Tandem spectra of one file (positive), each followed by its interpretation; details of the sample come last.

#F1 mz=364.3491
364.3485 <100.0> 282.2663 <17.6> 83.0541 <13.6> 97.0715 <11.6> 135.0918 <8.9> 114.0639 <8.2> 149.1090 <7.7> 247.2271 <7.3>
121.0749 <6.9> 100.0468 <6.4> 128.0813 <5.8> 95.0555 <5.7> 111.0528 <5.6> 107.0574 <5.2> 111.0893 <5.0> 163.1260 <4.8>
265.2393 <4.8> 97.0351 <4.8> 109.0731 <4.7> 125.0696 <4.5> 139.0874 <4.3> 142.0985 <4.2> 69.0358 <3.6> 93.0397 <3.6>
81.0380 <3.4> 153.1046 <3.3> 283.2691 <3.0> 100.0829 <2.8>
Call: Fragments with one fitting formula: 135.0918 C8H11N2+, 128.0813 C5H10N3O+. No formula scored well. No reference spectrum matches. RT 346 s.

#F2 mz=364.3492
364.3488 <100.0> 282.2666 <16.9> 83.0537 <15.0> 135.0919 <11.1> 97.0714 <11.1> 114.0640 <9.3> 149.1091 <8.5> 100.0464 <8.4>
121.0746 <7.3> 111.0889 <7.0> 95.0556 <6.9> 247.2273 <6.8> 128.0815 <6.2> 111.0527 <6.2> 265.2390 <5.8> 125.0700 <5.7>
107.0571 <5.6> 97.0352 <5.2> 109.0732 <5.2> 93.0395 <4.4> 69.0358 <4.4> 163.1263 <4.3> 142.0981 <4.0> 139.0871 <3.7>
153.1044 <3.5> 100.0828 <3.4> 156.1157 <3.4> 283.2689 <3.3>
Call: Fragments with one fitting formula: 139.0871 C7H11N2O+, 135.0919 C8H11N2+, 128.0815 C5H10N3O+. No formula scored well. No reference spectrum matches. RT 349 s.

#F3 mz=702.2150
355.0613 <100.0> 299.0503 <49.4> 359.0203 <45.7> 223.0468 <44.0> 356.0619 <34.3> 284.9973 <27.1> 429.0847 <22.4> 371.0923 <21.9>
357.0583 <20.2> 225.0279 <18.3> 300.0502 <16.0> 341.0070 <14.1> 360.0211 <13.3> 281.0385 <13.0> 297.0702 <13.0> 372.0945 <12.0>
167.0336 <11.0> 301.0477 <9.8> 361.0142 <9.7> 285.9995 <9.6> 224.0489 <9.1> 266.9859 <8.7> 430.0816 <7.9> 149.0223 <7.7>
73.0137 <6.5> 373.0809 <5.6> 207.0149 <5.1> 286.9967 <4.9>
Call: Tentative formulas, best first: C32H36N3O15+ (95% of fragment height). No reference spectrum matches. RT 372 s.

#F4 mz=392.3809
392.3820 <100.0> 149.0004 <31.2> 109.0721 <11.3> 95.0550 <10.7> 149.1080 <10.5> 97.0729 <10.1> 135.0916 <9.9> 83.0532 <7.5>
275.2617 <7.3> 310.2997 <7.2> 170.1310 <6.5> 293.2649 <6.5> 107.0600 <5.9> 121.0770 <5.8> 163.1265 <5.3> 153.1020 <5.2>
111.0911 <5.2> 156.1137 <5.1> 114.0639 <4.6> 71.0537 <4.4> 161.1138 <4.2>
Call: Fragments with one fitting formula: 153.1020 C8H13N2O+, 149.1080 C9H13N2+, 135.0916 C8H11N2+, 111.0911 C6H11N2+, 107.0600 C6H7N2+. No formula scored well. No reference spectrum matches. RT 382 s.

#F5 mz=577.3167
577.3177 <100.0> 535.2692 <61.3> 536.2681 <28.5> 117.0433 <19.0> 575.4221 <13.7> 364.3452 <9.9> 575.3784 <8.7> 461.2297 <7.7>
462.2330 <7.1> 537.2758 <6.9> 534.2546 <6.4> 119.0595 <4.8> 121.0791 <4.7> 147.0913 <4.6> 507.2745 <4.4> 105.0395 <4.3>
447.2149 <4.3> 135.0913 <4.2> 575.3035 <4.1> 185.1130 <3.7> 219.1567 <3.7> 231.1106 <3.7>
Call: Losses from the precursor: C3H6 to 535.2692. Fragments with one fitting formula: 147.0913 C9H11N2+, 135.0913 C8H11N2+. No formula scored well. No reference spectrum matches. RT 386 s.

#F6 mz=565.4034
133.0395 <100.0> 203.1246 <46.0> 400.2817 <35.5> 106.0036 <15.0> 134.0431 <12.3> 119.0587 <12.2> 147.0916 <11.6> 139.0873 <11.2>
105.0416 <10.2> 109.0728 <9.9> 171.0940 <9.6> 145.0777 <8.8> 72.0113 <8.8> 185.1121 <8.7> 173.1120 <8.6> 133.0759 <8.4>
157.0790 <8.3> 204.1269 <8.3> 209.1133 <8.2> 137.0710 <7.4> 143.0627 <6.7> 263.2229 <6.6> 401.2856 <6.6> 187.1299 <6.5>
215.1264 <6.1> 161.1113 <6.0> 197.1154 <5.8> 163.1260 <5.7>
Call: Fragments with one fitting formula: 147.0916 C9H11N2+, 137.0710 C7H9N2O+, 133.0759 C8H9N2+. No formula scored well. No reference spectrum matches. RT 386 s.

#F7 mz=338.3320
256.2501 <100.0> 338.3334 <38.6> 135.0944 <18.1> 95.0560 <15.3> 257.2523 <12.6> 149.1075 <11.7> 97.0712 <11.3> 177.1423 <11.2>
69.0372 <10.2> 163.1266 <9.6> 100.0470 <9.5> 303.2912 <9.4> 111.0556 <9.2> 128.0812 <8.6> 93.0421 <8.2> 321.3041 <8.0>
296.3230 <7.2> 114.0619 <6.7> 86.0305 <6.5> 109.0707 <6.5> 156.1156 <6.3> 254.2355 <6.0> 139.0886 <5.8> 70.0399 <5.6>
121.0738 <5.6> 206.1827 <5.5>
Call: Fragments with one fitting formula: 128.0812 C5H10N3O+, 111.0556 C5H7N2O+, 70.0399 C2H4N3+. No formula scored well. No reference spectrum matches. RT 411 s.

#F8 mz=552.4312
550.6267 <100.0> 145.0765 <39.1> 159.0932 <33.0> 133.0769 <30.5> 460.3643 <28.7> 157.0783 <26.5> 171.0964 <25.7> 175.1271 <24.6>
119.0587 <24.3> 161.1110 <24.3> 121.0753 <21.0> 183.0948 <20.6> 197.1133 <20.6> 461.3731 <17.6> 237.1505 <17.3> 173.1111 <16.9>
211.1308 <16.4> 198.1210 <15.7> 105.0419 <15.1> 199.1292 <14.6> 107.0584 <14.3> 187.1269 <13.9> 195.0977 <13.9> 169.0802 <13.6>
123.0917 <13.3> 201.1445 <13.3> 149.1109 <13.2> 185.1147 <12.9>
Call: Fragments with one fitting formula: 145.0765 C9H9N2+, 123.0917 C7H11N2+. No formula scored well. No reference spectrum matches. RT 449 s.

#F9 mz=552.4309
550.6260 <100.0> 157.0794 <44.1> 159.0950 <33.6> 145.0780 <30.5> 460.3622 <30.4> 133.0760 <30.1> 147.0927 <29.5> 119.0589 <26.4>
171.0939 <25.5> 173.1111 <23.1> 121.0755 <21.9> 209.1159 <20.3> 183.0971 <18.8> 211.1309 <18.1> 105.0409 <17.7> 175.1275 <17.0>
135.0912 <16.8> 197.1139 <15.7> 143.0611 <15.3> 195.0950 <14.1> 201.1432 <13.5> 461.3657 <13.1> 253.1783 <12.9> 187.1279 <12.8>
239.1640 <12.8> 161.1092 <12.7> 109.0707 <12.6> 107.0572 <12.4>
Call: Fragments with one fitting formula: 135.0912 C8H11N2+, 133.0760 C8H9N2+, 121.0755 C7H9N2+. No formula scored well. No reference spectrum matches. RT 450 s.

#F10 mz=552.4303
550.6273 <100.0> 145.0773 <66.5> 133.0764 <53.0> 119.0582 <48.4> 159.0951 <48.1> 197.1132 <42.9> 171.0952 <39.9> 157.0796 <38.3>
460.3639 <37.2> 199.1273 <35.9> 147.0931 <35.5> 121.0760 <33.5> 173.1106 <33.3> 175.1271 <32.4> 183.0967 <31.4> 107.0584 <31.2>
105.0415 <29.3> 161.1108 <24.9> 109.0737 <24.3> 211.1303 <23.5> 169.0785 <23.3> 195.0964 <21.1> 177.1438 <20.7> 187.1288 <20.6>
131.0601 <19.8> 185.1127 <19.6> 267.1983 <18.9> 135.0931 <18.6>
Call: Fragments with one fitting formula: 133.0764 C8H9N2+, 131.0601 C8H7N2+, 121.0760 C7H9N2+. No formula scored well. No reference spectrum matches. RT 452 s.

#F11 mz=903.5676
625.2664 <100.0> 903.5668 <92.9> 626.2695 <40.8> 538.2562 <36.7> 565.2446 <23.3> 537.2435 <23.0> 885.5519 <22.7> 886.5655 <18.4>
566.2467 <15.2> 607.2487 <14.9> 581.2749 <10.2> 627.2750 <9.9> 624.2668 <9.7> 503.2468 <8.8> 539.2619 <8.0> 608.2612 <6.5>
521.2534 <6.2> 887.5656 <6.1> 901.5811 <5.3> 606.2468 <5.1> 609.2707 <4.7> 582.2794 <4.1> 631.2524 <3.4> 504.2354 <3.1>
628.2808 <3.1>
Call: Ion formula probably C55H75N4O7+. The call may need more than this one scan. RT 454 s.
Peak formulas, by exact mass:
- m/z 538.2562 C29H36N3O7+
- m/z 565.2446 C33H33N4O5+
- m/z 581.2749 C34H37N4O5+
- m/z 609.2707 C35H37N4O6+
- m/z 625.2664 C35H37N4O7+
- m/z 885.5519 C55H73N4O6+ (loss of H2O)
- m/z 903.5668 C55H75N4O7+ (precursor)
Chance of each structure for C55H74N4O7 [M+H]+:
- C=Cc1c(C)c2cc3nc(c4c5nc(cc6[nH]c(cc1[nH]2)c(C)c6CC)C(C)=C5C(=O)OC4(O)C(=O)OC)C(CCC(=O)OCC=C(C)CCCC(C)CCCC(C)CCCC(C)C)C3C, p=0.10
- something else, p=0.90

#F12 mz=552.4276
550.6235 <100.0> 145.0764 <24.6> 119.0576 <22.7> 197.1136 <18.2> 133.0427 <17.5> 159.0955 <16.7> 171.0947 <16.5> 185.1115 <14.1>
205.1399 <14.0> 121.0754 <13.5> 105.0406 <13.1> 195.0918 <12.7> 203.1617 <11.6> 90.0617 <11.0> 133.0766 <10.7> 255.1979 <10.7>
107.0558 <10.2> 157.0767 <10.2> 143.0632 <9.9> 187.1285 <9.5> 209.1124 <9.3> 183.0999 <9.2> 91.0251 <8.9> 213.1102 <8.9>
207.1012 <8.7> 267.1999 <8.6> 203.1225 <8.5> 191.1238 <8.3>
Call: Fragments with one fitting formula: 145.0764 C9H9N2+, 133.0766 C8H9N2+, 121.0754 C7H9N2+. No formula scored well. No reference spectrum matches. RT 459 s.

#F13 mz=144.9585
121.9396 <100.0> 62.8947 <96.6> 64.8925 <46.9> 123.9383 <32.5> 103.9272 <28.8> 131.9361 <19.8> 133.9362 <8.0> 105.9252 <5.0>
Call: Reads as inorganic or metal-containing ion. RT 469 s.

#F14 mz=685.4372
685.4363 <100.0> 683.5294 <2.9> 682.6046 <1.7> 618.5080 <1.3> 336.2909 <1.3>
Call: Ion formula C42H63NaO4P+; adduct and structure open. This ion alone may not settle the call. RT 471 s.

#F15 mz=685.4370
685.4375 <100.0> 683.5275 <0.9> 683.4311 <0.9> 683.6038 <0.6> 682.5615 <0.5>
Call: Ion formula C42H63NaO4P+; adduct and structure open. This ion alone may not settle the call. RT 476 s.

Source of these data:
Organism: Lyngbya sp.
Acquired on: impact HD
Study design: Crude extracts of field-collected -cultured Moorena bouillonii and related Lyngbya cyanobacteria from many tropical sites were profiled by LC-MS/MS for molecular networking. Samples include QC and analysis blanks; sites include shrimp-associated and non-associated collections.
Shrimp association: shrimp
Extract: dichloromethane-methanol (2:1)
Setting: Papua New Guinea
Latitude and longitude as deposited: 4.27 S, 152.34 E
Material: cyanobacterial biomass
Study: Moorena bouillonii extracts
